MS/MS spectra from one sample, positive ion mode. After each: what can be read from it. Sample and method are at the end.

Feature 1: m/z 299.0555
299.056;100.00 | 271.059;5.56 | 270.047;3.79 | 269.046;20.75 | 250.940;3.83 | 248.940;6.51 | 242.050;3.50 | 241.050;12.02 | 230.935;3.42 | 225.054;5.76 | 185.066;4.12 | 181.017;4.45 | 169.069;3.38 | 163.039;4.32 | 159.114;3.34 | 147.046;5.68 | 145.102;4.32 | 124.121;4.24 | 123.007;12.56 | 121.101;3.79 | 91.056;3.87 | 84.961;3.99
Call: Ion C16H11O6+, likely [M+H]+ of C16H10O6; structure open. A better scan would help confirm this. Eluted at 320 s.
Ranked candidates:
  Irilone, O=c1c(-c2ccc(O)cc2)coc2cc3c(c(O)c12)OCO3 as [M+H]+: 0.25
  5-hydroxypseudobaptigenin, O=c1c(-c2ccc3c(c2)OCO3)coc2cc(O)cc(O)c12 as [M+H]+: 0.11
  O=c1c(-c2cc3c(cc2O)OCO3)coc2cc(O)ccc12 as [M+H]+: 0.06
  2-(1,3-benzodioxol-5-yl)chromenylium-3,5,7-triol, Oc1cc(O)c2cc(O)c(-c3ccc4c(c3)OCO4)[o+]c2c1 as [M]+: 0.05
  3-(1,3-benzodioxol-5-yl)-6,7-dihydroxychromen-4-one, O=c1c(-c2ccc3c(c2)OCO3)coc2cc(O)c(O)cc12 as [M+H]+: 0.04
  other: 0.49
Peak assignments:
  299.056: C16H11O6+ precursor
  271.059: C15H11O5+
  269.046: C15H9O5+
  241.050: C14H9O4+
  225.054: C14H9O3+
  163.039: C9H7O3+
  147.046: C9H7O2+

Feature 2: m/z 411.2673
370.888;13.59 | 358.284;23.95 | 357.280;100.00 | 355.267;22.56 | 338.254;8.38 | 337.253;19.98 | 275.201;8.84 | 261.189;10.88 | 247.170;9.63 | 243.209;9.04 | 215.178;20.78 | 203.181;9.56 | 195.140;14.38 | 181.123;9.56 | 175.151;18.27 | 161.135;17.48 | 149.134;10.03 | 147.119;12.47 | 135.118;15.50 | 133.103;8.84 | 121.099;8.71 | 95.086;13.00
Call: Low-mass fragments fit 149.134 C11H17+, 147.119 C11H15+, 135.118 C10H15+, 95.086 C7H11+. Eluted at 378 s.

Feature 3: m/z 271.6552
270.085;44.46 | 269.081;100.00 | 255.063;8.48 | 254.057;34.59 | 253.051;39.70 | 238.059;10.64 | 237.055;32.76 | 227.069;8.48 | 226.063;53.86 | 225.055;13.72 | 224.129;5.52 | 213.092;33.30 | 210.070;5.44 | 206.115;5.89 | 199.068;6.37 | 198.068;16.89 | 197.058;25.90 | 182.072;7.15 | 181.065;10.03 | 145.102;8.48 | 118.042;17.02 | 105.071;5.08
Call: Unknown. Eluted at 302 s.

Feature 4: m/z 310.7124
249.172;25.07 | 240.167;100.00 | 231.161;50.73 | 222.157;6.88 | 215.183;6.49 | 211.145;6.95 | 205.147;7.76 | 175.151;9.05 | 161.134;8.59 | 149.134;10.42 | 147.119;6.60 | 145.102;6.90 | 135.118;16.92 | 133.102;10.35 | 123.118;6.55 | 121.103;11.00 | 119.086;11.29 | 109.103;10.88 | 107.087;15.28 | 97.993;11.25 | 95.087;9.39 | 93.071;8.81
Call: Low-mass fragments fit 109.103 C8H13+, 107.087 C8H11+, 95.087 C7H11+, 93.071 C7H9+. Eluted at 449 s.

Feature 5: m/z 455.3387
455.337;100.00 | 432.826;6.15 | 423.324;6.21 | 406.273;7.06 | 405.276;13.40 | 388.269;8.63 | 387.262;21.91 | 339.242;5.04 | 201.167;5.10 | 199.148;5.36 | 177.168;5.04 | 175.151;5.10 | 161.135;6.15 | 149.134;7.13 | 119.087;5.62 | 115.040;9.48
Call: Composition C24H48NaO6+; not identified further. A better scan would help confirm this. Eluted at 451 s.

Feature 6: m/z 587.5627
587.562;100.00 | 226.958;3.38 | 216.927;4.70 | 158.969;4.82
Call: Reads as inorganic or metal-containing ion. A better scan would help confirm this. Eluted at 611 s.

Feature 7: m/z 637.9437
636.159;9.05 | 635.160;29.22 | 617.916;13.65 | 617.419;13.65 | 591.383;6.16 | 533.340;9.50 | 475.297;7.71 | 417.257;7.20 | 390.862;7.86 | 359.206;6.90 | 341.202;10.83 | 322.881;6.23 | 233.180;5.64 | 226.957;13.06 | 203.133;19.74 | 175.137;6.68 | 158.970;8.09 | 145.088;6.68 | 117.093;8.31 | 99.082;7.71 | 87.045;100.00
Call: Low-mass fragments fit 99.082 C6H11O+, 87.045 C4H7O2+. Eluted at 558 s.

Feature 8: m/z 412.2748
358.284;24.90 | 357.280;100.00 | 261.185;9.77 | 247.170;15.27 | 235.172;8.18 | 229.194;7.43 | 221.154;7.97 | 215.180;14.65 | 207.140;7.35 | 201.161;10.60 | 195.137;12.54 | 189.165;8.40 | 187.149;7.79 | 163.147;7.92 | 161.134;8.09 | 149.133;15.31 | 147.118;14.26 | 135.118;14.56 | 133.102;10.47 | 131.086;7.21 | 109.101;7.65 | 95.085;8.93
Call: Low-mass fragments fit 161.134 C12H17+, 149.133 C11H17+, 147.118 C11H15+, 135.118 C10H15+, 133.102 C10H13+, 131.086 C10H11+. Eluted at 376 s.

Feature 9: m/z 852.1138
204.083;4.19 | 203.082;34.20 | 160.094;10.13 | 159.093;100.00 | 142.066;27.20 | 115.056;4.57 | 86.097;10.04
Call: Low-mass fragments fit 142.066 C10H8N+, 86.097 C5H12N+. Eluted at 271 s.

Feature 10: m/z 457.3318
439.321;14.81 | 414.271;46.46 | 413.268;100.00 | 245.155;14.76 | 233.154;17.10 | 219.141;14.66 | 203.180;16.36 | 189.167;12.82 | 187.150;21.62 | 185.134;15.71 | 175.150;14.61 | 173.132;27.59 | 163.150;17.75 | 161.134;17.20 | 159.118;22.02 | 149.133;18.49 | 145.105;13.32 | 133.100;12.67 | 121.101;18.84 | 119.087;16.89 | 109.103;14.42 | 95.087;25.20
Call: Best ion formula, uncertain: C29H45O4+. Eluted at 358 s.
Peak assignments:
  439.321: C29H43O3+
  413.268: C26H37O4+
  245.155: C16H21O2+
  233.154: C15H21O2+
  203.180: C15H23+
  187.150: C14H19+
  185.134: C14H17+
  175.150: C13H19+
  173.132: C13H17+
  163.150: C12H19+
  161.134: C12H17+
  159.118: C12H15+
  149.133: C11H17+
  121.101: C9H13+
  119.087: C9H11+
  109.103: C8H13+
  95.087: C7H11+

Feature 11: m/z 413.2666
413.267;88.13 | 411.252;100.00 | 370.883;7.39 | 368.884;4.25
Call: Best ion formula, uncertain: C24H38NaO4+. A better scan would help confirm this. Eluted at 359 s.

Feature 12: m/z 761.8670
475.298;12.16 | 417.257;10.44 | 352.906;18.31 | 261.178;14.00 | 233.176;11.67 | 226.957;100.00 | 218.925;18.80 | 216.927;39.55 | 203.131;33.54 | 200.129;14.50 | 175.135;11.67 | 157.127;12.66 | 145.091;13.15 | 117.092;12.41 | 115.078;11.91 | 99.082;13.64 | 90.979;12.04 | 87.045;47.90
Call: Low-mass fragments fit 117.092 C6H13O2+, 87.045 C4H7O2+. Eluted at 664 s.

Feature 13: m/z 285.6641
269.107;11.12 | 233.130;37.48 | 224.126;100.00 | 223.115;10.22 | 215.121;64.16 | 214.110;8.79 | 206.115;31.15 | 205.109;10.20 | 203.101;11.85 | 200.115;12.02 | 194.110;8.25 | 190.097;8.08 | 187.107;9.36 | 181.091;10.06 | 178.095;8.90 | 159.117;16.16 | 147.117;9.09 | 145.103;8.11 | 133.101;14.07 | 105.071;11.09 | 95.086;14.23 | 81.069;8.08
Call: Unknown. Eluted at 313 s.

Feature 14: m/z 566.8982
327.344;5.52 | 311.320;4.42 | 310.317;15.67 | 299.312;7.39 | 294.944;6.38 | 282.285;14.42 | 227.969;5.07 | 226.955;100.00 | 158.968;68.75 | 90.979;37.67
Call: Reads as inorganic or metal-containing ion. Eluted at 660 s.

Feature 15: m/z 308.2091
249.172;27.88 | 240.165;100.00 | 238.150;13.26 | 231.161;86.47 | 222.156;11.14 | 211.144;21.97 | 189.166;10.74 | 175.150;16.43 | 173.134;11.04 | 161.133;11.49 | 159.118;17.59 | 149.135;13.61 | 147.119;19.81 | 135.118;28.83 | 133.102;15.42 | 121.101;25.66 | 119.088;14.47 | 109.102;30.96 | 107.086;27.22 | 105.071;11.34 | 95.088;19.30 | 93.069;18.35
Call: Low-mass fragments fit 173.134 C13H17+, 159.118 C12H15+, 135.118 C10H15+, 133.102 C10H13+, 109.102 C8H13+, 107.086 C8H11+, 105.071 C8H9+. Eluted at 450 s.

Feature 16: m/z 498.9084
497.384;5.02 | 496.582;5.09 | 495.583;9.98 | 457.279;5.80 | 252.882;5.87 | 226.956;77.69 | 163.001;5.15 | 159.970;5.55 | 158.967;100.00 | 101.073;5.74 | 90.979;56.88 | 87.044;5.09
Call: Reads as inorganic or metal-containing ion. Eluted at 665 s.

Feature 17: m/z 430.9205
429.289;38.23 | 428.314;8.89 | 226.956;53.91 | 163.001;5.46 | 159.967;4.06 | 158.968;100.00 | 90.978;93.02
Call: Reads as salt cluster ion (C6H6O12Na7+). Eluted at 661 s.

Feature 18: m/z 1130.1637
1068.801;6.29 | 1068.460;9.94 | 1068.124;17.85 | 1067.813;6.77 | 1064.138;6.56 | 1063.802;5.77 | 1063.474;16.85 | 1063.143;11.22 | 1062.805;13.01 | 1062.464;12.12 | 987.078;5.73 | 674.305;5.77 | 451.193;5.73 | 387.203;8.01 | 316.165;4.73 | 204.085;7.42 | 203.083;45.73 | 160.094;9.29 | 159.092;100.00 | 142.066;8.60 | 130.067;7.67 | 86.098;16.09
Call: Low-mass fragments fit 159.092 C10H11N2+, 142.066 C10H8N+, 130.067 C9H8N+, 86.098 C5H12N+. Eluted at 271 s.

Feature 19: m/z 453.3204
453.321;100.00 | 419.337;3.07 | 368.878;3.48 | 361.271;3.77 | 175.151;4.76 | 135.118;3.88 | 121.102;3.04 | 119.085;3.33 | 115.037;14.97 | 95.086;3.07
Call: Composition C24H46NaO6+; not identified further. A better scan would help confirm this. Eluted at 423 s.
Ranked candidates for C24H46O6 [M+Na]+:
  Sorbitan stearate, CCCCCCCCCCCCCCCCCC(=O)OCC(O)C1OCC(O)C1O: 0.26
  Diglyceryl monooleate, CCCCCCCCC=CCCCCCCCC(=O)OCC(O)COCC(O)CO: 0.03
  other: 0.71
Peak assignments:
  453.321: C24H46NaO6+ precursor
  361.271: C21H38NaO3+
  135.118: C10H15+
  121.102: C9H13+
  115.037: C3H8NaO3+
  95.086: C7H11+

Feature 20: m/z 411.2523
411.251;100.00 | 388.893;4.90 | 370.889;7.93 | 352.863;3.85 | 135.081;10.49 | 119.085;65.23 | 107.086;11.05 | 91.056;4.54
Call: Best ion formula, uncertain: C24H36NaO4+. A better scan would help confirm this. Eluted at 361 s.
Peak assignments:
  411.251: C24H36NaO4+ precursor
  135.081: C9H11O+
  119.085: C9H11+
  107.086: C8H11+

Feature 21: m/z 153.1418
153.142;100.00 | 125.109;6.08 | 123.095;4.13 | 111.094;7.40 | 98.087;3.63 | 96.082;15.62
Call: Precursor loses C3H6 to 111.094. Low-mass fragments fit 96.082 C6H10N+. Eluted at 670 s.

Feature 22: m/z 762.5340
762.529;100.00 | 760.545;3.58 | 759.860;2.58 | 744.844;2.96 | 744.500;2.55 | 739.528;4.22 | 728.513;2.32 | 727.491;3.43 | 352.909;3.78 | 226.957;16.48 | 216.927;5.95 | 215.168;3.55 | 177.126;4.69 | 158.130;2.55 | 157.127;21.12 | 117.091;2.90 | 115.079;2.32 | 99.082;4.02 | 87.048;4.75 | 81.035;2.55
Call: Low-mass fragments fit 99.082 C6H11O+, 81.035 C5H5O+. Eluted at 636 s.

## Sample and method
Sample origin: Mus musculus
Acquired on: maXis
Preparation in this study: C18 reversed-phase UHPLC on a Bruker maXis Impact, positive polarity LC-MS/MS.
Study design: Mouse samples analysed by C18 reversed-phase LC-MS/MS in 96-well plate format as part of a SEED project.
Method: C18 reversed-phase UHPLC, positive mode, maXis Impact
Study: SEED - select analysis files
Repository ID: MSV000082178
